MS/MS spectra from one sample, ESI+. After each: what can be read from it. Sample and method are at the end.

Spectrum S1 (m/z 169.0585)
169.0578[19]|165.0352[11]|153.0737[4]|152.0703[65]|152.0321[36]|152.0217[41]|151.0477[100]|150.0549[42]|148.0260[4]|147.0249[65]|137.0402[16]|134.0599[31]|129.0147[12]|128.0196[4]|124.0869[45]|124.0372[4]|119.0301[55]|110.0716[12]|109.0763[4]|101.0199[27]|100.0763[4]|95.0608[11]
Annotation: [M+Na]+ of C5H10N2O3, probably Glutamine, NC(=O)CCC(N)C(=O)O. Much of the strong signal is not assigned to this ion. Elutes at 17 s.

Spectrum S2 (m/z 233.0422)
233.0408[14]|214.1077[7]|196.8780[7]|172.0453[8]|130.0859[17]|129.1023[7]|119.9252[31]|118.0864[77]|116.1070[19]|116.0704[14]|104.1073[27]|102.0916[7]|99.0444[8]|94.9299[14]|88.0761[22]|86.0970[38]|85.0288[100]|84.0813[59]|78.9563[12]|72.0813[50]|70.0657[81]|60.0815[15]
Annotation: By mass alone: 116.0704 C5H10NO2+, 99.0444 C5H7O2+, 88.0761 C4H10NO+, 85.0288 C4H5O2+, 84.0813 C5H10N+, 72.0813 C4H10N+, 70.0657 C4H8N+. No formula scored well. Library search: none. Elutes at 17 s.

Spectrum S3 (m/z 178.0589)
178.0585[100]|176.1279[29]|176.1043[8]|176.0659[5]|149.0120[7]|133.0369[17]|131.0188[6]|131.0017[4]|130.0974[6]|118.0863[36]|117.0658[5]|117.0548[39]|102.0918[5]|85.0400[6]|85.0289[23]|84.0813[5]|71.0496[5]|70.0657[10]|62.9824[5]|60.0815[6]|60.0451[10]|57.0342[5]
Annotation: Best ion formula, uncertain: C6H9N3NaO2+. Elutes at 18 s.

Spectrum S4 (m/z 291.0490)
291.0464[5] <C10H12KN4O4+ precursor>|180.9040[4]|175.0016[25] <C5H4KN4O+>|169.9854[5] <C4H5KNO4+>|160.0321[4]|159.0276[100]|147.0440[4]|134.1174[22]|122.9245[8]|118.0862[4]|102.0916[6]|85.0288[7] <C4H5O2+>|84.0812[5] <C5H10N+>|72.0813[5] <C4H10N+>|70.0657[7] <C4H8N+>
Annotation: Best ion formula, uncertain: C10H12KN4O4+. Another ion of the same compound would help confirm this. Elutes at 18 s.

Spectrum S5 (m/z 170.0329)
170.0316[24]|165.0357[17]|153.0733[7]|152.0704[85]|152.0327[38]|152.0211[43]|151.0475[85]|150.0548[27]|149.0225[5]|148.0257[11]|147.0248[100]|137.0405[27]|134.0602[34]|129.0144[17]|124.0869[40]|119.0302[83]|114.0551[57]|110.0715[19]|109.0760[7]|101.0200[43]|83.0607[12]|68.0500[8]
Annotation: No formula scored well. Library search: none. Elutes at 18 s.

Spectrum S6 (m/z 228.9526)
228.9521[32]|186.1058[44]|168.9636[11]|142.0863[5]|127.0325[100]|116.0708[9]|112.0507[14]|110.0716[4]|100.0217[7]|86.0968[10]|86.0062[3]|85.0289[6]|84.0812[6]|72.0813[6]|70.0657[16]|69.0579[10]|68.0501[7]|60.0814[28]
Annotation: No formula scored well. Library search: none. Elutes at 18 s.

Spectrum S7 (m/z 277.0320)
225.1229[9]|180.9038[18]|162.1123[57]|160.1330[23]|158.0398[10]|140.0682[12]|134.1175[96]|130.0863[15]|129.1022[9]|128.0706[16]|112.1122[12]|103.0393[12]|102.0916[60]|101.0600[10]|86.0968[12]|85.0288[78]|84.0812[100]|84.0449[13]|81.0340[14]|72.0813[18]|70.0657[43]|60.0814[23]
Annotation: By mass alone: 103.0393 C4H7O3+, 85.0288 C4H5O2+, 84.0449 C4H6NO+, 81.0340 C5H5O+, 72.0813 C4H10N+, 70.0657 C4H8N+, 60.0814 C3H10N+. No formula scored well. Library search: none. Elutes at 19 s.

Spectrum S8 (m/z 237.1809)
195.0028[16]|184.0123[3]|121.1054[5]|120.1020[100] <C5H14NO2+>|118.0864[12] <C5H12NO2+>|104.1072[4]|102.0916[16] <C5H12NO+>|84.0813[4]|70.0657[7] <C4H8N+>
Annotation: Best ion formula, uncertain: C10H25N2O4+. This spectrum alone may not be enough to confirm it. Elutes at 19 s.

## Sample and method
Organism or sample type: Mus musculus
Instrument: Q Exactive Plus
Preparation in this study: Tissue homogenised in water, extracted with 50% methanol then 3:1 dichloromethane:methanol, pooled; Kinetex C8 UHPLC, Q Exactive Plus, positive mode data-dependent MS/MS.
Sample metadata: strain: C3H/HeJ; time: 17 days after infection; health: acute Chagas disease; material: liver; method: C8 column, positive mode, Q Exactive Plus; treatment: infected, carnitine
Study: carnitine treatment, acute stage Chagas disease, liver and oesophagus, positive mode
